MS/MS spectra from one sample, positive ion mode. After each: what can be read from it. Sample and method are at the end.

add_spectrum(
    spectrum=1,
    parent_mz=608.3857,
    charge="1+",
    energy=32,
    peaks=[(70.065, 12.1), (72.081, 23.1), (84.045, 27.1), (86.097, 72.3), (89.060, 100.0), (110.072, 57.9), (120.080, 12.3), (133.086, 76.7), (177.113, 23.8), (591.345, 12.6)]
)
Best ion formula, uncertain: C26H58NO14+. (p = 0.78). RT = 8.8 min.
Assigned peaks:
  89.060 = C4H9O2+
  133.086 = C6H13O3+
  177.113 = C8H17O4+

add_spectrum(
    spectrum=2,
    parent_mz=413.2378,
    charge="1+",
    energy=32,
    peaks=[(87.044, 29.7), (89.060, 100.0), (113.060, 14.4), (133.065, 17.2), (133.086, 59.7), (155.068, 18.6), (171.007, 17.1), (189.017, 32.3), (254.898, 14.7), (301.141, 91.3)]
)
Low-mass fragments fit 133.086 C6H13O3+, 113.060 C6H9O2+, 89.060 C4H9O2+, 87.044 C4H7O2+. Commonly read as 133.086 (polyethylene glycol unit), 89.060 (polyethylene glycol unit), though other structures fit. The spectrum may be mixed. RT = 8.8 min

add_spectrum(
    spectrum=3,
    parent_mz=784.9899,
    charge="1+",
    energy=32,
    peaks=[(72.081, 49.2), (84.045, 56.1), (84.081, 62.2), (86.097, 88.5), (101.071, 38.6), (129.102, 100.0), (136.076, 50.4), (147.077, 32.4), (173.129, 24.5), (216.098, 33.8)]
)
Low-mass fragments fit 173.129 C8H17N2O2+, 147.077 C5H11N2O3+, 136.076 C8H10NO+, 129.102 C6H13N2O+, 101.071 C4H9N2O+, 86.097 C5H12N+, 84.081 C5H10N+, 84.045 C4H6NO+, 72.081 C4H10N+. Commonly read as 136.076 (tyrosine immonium), 86.097 (leucine or isoleucine immonium), 84.081 (lysine or pipecolate immonium), though other structures fit. The spectrum may be mixed. RT = 9.0 min

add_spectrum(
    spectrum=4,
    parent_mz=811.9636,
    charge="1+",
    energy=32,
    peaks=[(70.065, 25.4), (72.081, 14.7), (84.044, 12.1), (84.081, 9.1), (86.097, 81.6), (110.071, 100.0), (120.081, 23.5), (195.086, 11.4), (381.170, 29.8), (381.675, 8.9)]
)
Low-mass fragments fit 120.081 C8H10N+, 110.071 C5H8N3+, 86.097 C5H12N+, 84.081 C5H10N+, 84.044 C4H6NO+, 72.081 C4H10N+, 70.065 C4H8N+. Commonly read as 120.081 (phenylalanine immonium), 110.071 (histidine immonium), 86.097 (leucine or isoleucine immonium), though other structures fit. The spectrum may be mixed. RT = 9.0 min

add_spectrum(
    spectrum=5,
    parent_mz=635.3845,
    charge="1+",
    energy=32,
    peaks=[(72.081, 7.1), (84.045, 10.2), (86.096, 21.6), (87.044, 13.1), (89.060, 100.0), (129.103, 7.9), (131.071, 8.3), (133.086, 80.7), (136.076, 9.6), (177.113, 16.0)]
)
Low-mass fragments fit 136.076 C8H10NO+, 133.086 C6H13O3+, 131.071 C6H11O3+, 129.103 C6H13N2O+, 89.060 C4H9O2+, 87.044 C4H7O2+, 86.096 C5H12N+, 84.045 C4H6NO+, 72.081 C4H10N+. Commonly read as 133.086 (polyethylene glycol unit), 89.060 (polyethylene glycol unit), 86.096 (leucine or isoleucine immonium), though other structures fit. RT = 9.0 min

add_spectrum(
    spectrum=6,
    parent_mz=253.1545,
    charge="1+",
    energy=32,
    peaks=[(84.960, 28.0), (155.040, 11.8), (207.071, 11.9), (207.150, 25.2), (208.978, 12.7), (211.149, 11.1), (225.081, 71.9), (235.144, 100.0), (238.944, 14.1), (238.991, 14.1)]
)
Neutral losses: H2O to 235.144. The spectrum may be mixed. RT = 9.0 min

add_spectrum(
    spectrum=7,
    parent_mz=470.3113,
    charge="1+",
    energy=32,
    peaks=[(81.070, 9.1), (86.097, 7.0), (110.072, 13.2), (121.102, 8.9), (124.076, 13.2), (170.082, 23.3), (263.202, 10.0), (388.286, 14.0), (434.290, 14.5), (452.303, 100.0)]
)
C25H44NO7+; most likely C25H43NO7 as [M+H]+. No structure assigned. RT = 9.1 min

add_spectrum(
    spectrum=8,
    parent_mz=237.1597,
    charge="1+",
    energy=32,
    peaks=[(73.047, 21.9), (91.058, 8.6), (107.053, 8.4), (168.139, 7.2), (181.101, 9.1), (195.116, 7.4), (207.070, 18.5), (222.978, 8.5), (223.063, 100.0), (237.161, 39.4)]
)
Likely siloxane background ion. (p = 0.95) The spectrum may be mixed. RT = 9.4 min

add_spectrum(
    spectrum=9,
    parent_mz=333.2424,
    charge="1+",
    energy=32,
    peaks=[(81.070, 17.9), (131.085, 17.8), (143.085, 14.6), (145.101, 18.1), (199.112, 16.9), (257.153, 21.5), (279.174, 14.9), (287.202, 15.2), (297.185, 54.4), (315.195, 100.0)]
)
Best ion formula, uncertain: C21H33O3+. (p = 0.63) The spectrum may be mixed. RT = 10.0 min.
Assigned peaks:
  81.070 = C6H9+
  131.085 = C10H11+
  143.085 = C11H11+
  145.101 = C11H13+
  287.202 = C19H27O2+ (C2H6O lost)

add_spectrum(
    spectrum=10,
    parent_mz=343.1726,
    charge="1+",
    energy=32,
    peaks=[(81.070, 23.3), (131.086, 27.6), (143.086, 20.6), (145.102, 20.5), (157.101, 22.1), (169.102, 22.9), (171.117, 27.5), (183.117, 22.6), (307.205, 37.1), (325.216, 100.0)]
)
Low-mass fragments fit 171.117 C13H15+, 169.102 C13H13+, 157.101 C12H13+, 145.102 C11H13+, 143.086 C11H11+, 131.086 C10H11+, 81.070 C6H9+. The spectrum may be mixed. RT = 10.1 min

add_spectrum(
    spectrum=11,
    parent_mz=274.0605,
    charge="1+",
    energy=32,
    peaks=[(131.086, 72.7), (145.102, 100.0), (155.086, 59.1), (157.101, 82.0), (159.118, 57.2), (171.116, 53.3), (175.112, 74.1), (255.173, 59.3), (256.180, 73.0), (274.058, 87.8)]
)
No annotation. RT = 10.2 min

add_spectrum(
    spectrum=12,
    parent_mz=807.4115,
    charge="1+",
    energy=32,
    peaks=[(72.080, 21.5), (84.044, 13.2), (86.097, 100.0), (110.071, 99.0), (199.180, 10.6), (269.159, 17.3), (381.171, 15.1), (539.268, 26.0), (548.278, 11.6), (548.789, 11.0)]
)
Low-mass fragments fit 110.071 C5H8N3+, 86.097 C5H12N+, 84.044 C4H6NO+, 72.080 C4H10N+. Commonly read as 110.071 (histidine immonium), 86.097 (leucine or isoleucine immonium), though other structures fit. The spectrum may be mixed. RT = 10.4 min

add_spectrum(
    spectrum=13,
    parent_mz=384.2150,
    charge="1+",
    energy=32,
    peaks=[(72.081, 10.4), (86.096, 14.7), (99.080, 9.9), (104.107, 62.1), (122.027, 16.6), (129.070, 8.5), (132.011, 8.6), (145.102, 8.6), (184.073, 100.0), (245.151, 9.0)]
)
Tentatively the lipid LPC 8:0 (C16H34NO7P, [M+H]+). (p = 0.58). RT = 10.5 min.
Assigned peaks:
  72.081 = C4H10N+
  86.096 = C5H12N+
  99.080 = C6H11O+
  104.107 = C5H14NO+
  129.070 = C10H9+
  145.102 = C11H13+
  184.073 = C5H15NO4P+

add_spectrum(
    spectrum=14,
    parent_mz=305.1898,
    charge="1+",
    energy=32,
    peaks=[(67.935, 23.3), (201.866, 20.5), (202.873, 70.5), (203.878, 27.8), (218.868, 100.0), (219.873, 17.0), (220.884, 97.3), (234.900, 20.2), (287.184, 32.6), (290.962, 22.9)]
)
The ion is C22H25O+. Possibly formed in the source. The spectrum may be mixed. RT = 10.6 min

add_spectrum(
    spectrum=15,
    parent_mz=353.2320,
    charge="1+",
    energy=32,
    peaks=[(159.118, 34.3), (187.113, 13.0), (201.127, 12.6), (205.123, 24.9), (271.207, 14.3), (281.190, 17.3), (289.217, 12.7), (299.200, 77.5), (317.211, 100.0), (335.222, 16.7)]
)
C20H33O5+; most likely C20H32O5 as [M+H]+. No structure assigned. (p = 0.73). RT = 10.6 min.
Assigned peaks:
  159.118 = C12H15+
  187.113 = C13H15O+
  205.123 = C13H17O2+
  271.207 = C19H27O+ (CH6O4 lost)
  281.190 = C20H25O+ (H8O4 lost)
  289.217 = C19H29O2+ (CH2O2 + H2O lost)
  299.200 = C20H27O2+ (3 H2O lost)
  317.211 = C20H29O3+ (2 H2O lost)
  335.222 = C20H31O4+ (H2O lost)
Possible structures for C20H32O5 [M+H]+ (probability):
  15-keto Prostaglandin E1, CCCCCC(=O)C=CC1C(O)CC(=O)C1CCCCCCC(=O)O: 15%
  20-hydroxy prostaglandin A1, O=C(O)CCCCCCC1C(=O)C=CC1C=CC(O)CCCCCO: 8%
  not listed: 77%

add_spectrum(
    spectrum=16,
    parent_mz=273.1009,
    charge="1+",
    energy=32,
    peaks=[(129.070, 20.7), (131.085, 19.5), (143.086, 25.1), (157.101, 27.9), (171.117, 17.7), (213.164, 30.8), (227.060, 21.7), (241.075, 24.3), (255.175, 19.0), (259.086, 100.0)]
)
Low-mass fragments fit 157.101 C12H13+, 143.086 C11H11+, 131.085 C10H11+, 129.070 C10H9+. The spectrum may be mixed. RT = 10.7 min

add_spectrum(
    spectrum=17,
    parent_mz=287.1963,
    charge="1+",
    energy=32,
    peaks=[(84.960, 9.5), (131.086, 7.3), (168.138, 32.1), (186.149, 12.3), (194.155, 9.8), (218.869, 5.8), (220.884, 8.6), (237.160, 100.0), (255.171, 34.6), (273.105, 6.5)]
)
C14H27N2O4+; most likely C14H26N2O4 as [M+H]+. No structure assigned. (p = 0.85). RT = 10.8 min.
Assigned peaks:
  131.086 = C10H11+
  168.138 = C10H18NO+
  186.149 = C10H20NO2+
  237.160 = C13H21N2O2+ (CH6O2 lost)
  255.171 = C13H23N2O3+ (CH4O lost)

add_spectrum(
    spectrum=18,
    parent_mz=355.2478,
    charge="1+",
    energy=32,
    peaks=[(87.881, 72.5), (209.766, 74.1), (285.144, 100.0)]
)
Best ion formula, uncertain: C20H35O5+. RT = 11.0 min

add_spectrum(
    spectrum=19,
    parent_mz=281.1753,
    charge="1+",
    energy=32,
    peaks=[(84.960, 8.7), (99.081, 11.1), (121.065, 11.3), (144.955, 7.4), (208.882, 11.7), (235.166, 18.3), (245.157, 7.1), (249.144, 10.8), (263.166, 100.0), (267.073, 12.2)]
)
Best ion formula, uncertain: C16H25O4+. The spectrum may be mixed. RT = 11.2 min

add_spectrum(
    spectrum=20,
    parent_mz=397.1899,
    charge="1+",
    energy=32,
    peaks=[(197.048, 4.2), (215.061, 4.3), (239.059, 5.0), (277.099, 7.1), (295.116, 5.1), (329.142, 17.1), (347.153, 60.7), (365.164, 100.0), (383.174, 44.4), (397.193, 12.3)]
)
Neutral losses: CH4O to 365.164. RT = 11.3 min

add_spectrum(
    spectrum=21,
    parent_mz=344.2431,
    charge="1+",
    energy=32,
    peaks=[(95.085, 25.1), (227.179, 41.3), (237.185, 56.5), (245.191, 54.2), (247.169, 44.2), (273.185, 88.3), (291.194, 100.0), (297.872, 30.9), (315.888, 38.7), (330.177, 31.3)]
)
C18H34NO5+; most likely C18H30O5 as [M+NH4]+. No structure assigned. (p = 0.97). RT = 11.3 min.
Assigned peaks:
  95.085 = C7H11+
  227.179 = C17H23+
  237.185 = C15H25O2+
  245.191 = C17H25O+ (CH9NO4 lost)
  247.169 = C16H23O2+ (C2H11NO3 lost)
  273.185 = C18H25O2+ (H9NO3 lost)

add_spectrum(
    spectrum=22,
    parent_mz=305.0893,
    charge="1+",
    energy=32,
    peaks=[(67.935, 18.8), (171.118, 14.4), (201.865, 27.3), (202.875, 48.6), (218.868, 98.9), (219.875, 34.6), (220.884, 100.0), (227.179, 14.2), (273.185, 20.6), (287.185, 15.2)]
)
No annotation. The spectrum may be mixed. RT = 11.3 min

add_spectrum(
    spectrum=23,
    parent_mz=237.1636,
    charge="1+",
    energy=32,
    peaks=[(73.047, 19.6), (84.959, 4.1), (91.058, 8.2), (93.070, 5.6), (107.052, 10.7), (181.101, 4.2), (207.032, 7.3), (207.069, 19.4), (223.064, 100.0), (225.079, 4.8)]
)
Likely siloxane background ion. (p = 0.95) The spectrum may be mixed. RT = 11.4 min

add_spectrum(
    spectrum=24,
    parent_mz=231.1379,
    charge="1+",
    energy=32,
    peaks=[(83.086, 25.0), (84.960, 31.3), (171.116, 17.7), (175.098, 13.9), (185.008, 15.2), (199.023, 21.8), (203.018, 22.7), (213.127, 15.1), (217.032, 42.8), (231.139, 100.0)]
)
The ion is C15H19O2+. Much of the strong signal is not assigned to this ion. RT = 11.6 min

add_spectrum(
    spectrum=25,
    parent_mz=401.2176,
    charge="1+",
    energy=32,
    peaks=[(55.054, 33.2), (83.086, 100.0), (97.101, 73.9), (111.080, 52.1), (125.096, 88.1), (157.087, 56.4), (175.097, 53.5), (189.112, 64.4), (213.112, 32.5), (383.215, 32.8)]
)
Best ion formula, uncertain: C20H33O8+. (p = 0.70) The spectrum may be mixed. RT = 11.6 min.
Assigned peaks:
  55.054 = C4H7+
  83.086 = C6H11+
  97.101 = C7H13+
  111.080 = C7H11O+
  125.096 = C8H13O+
  157.087 = C8H13O3+
  175.097 = C8H15O4+
  189.112 = C9H17O4+
  213.112 = C11H17O4+

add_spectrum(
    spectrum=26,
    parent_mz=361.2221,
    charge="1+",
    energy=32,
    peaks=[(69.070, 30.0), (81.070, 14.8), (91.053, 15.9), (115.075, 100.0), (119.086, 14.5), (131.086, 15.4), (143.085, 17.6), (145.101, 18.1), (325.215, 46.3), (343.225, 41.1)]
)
Low-mass fragments fit 145.101 C11H13+, 143.085 C11H11+, 131.086 C10H11+, 119.086 C9H11+, 115.075 C6H11O2+, 81.070 C6H9+, 69.070 C5H9+. The spectrum may be mixed. RT = 11.8 min

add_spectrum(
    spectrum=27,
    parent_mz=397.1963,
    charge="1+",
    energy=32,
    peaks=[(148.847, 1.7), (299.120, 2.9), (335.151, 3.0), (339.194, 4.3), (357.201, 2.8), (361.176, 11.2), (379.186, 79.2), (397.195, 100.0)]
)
Neutral losses: H2O to 379.186, 2 H2O to 361.176. RT = 11.8 min

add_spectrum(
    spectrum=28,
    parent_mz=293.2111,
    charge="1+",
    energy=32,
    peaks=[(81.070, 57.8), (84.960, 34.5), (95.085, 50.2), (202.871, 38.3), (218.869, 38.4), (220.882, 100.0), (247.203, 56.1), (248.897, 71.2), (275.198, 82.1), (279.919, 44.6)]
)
The ion is C18H29O3+. RT = 11.9 min

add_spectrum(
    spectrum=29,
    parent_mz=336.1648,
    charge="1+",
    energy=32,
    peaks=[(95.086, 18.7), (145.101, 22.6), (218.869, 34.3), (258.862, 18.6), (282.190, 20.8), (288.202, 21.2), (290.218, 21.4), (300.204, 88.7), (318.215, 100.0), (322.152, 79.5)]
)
Low-mass fragments fit 95.086 C7H11+. The spectrum may be mixed. RT = 11.9 min

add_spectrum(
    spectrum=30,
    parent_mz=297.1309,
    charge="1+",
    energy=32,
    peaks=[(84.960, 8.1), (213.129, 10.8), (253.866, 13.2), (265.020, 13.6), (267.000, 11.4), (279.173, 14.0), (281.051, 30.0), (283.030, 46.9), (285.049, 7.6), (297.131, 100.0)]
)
No confident match or formula. The spectrum may be mixed. RT = 12.0 min

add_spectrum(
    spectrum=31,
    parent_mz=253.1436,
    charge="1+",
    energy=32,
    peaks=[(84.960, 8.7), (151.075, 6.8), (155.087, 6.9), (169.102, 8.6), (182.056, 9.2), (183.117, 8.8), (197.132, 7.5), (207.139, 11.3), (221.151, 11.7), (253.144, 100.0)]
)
Best ion formula, uncertain: C14H21O4+. RT = 12.1 min

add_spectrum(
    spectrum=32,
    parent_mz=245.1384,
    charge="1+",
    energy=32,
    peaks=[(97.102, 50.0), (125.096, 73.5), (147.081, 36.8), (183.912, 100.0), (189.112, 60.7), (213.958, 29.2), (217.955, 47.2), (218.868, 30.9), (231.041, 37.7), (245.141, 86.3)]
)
Low-mass fragments fit 125.096 C8H13O+, 97.102 C7H13+. The spectrum may be mixed. RT = 12.1 min

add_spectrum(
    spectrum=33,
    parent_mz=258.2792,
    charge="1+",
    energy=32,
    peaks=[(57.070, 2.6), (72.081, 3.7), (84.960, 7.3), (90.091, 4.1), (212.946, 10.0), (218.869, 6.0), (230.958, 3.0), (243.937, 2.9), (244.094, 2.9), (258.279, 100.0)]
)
Low-mass fragments fit 90.091 C4H12NO+, 72.081 C4H10N+, 57.070 C4H9+. RT = 12.3 min

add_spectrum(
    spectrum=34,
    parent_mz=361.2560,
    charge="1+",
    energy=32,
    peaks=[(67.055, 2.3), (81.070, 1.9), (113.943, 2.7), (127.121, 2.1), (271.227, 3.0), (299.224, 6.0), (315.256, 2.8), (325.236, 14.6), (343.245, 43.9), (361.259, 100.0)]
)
Neutral losses: H2O to 343.245. Low-mass fragments fit 67.055 C5H7+. RT = 12.4 min

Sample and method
Acquired on: Thermo Q Exactive HF-X Orbitrap
Preparation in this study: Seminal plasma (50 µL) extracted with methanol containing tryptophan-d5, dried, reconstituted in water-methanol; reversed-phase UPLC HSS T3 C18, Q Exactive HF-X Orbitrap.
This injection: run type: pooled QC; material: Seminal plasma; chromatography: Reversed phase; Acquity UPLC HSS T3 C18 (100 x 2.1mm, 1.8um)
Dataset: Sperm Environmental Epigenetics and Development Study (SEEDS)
